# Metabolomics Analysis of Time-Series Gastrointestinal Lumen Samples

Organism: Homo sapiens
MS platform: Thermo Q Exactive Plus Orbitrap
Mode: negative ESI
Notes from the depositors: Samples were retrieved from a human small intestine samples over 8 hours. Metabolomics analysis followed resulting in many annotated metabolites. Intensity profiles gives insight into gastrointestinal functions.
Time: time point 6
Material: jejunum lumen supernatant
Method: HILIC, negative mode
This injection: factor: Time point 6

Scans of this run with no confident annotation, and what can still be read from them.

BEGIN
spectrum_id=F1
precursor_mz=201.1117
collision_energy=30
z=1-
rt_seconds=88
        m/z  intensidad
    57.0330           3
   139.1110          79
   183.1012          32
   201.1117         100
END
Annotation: [M-H]- of C10H18O4, probably Sebacic acid, O=C(O)CCCCCCCCC(=O)O. Class: Fatty Acyls. Estimated probability 0.82.
Fragment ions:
- 139.1110 C9H15O-
- 183.1012 C10H15O3-
- 201.1117 C10H17O4- precursor
Chance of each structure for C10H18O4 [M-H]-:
- Sebacic acid, O=C(O)CCCCCCCCC(=O)O, p=82%
- not listed, p=18%

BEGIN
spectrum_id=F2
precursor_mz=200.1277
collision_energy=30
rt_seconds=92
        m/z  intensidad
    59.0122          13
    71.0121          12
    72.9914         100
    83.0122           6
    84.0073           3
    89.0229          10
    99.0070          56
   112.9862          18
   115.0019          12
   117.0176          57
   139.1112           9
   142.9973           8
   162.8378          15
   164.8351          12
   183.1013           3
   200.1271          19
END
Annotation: [M-H]- of C10H19NO3; best candidate, uncertain: 10-amino-10-oxodecanoic acid, NC(=O)CCCCCCCCC(=O)O. A better scan would help confirm this. Estimated probability 0.62. The spectrum may be mixed.
Fragment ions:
- 59.0122 C2H3O2-
- 71.0121 C3H3O2-
- 72.9914 C2HO3-
- 83.0122 C4H3O2-
- 89.0229 C3H5O3-
- 99.0070 C4H3O3-
- 139.1112 C9H15O-
- 200.1271 C10H18NO3- precursor
Chance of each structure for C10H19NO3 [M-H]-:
- 10-amino-10-oxodecanoic acid, NC(=O)CCCCCCCCC(=O)O, p=62%
- not listed, p=38%

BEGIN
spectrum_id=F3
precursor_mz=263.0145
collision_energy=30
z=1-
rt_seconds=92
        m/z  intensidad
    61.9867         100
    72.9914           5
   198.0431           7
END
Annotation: Small ions: 72.9914 C2HO3-. Formula candidates: C7H7N2O9-, score 0.63; C8H11N2O4S2-, score 0.14.

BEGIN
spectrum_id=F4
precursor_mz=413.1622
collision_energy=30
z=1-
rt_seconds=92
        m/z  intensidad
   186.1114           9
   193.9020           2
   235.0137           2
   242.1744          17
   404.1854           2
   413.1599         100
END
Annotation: Tentative composition C20H29O7S-. This ion alone may not settle the call.

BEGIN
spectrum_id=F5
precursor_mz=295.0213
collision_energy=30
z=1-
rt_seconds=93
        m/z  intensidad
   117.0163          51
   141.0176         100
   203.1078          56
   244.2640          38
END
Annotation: Tentative composition C10H12ClO8-. This ion alone may not settle the call. Estimated probability 0.78.
Fragment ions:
- 117.0163 C4H5O4-
- 141.0176 C6H5O4-

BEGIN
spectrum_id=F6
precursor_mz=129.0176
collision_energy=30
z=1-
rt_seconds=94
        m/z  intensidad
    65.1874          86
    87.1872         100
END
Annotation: Ion formula C5H5O4-; adduct and structure open. A better scan would help confirm this. Much of the strong signal is not assigned to this ion.

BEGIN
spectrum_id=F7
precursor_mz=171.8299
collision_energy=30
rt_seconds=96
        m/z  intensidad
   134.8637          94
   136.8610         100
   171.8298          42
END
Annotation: Reads as inorganic or metal-containing ion. Estimated probability 0.80.

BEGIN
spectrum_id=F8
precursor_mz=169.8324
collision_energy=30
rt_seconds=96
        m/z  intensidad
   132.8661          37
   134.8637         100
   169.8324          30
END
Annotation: Reads as inorganic or metal-containing ion. Estimated probability 0.80.

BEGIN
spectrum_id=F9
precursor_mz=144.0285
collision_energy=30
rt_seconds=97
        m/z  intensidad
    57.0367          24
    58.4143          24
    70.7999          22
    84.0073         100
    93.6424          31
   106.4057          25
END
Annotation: Tentative composition C5H6NO4-. This ion alone may not settle the call. Much of the strong signal is not assigned to this ion.

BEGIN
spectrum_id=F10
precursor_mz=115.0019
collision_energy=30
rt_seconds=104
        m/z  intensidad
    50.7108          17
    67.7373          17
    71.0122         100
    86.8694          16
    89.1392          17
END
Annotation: Ion formula C4H3O4-; adduct and structure open. A better scan would help confirm this. Estimated probability 0.97.
Fragment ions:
- 71.0122 C3H3O2-

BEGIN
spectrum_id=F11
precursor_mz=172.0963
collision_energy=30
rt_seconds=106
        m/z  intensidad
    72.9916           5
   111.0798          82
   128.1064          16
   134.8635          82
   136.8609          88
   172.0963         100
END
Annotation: Tentative composition C8H14NO3-.

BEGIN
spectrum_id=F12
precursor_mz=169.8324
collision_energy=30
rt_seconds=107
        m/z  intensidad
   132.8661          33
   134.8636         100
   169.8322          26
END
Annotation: Reads as inorganic or metal-containing ion. A better scan would help confirm this. Estimated probability 0.78.

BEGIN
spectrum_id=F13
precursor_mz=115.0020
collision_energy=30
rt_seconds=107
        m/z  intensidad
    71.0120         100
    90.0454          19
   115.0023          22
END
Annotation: Ion formula C4H3O4-; adduct and structure open. A better scan would help confirm this. Estimated probability 0.97.
Fragment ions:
- 71.0120 C3H3O2-
- 115.0023 C4H3O4- precursor

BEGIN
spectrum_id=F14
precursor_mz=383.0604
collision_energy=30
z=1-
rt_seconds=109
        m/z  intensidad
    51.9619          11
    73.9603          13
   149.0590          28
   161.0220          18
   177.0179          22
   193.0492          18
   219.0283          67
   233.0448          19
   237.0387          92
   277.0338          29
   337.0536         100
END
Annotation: Neutral losses: CH2O2 to 337.0536. Formula candidates: C16H15O11-, score 0.69; C17H11N4O7-, score 0.15. Under C16H15O11-: fragment formulas: 337.0536 C15H13O9-, 277.0338 C13H9O7-, 237.0387 C11H9O6-, 233.0448 C12H9O5-, 219.0283 C11H7O5-, 193.0492 C10H9O4-, 177.0179 C9H5O4-, 161.0220 C9H5O3-, 149.0590 C9H9O2-.

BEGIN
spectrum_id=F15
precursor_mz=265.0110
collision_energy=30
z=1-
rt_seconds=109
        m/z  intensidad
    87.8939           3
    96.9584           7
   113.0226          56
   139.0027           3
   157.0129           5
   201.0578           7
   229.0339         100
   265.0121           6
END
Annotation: Neutral losses: HCl to 229.0339. Formula candidates: C10H6ClN4O3-, score 0.10.

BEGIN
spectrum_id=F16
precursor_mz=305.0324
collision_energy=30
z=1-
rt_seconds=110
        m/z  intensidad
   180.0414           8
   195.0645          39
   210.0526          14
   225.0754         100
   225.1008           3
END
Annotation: Neutral losses: SO3 to 225.0754. Formula candidates: C11H13O8S-, score 0.68; C12H9N4O4S-, score 0.11. If right, neutral C11H14O8S, [M-H]-. Under C11H13O8S-: fragments: 225.0754 C11H13O5-, 195.0645 C10H11O4-.

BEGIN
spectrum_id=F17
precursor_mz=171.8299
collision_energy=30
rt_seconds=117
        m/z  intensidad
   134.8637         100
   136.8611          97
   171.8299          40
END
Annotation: Reads as inorganic or metal-containing ion. A better scan would help confirm this. Estimated probability 0.78.

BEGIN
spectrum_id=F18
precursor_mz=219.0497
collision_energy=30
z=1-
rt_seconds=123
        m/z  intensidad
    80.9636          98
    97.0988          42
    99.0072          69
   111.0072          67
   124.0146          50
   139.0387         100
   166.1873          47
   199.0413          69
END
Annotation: Ion formula C8H11O7-; adduct and structure open. A better scan would help confirm this. Estimated probability 0.91.
Fragment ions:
- 99.0072 C4H3O3-
- 111.0072 C5H3O3-
- 139.0387 C7H7O3-

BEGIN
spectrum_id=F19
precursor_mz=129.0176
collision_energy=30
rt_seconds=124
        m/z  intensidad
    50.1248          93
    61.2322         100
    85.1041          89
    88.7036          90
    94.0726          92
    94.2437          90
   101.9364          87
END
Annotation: Tentative composition C5H5O4-. Much of the strong signal is not assigned to this ion.
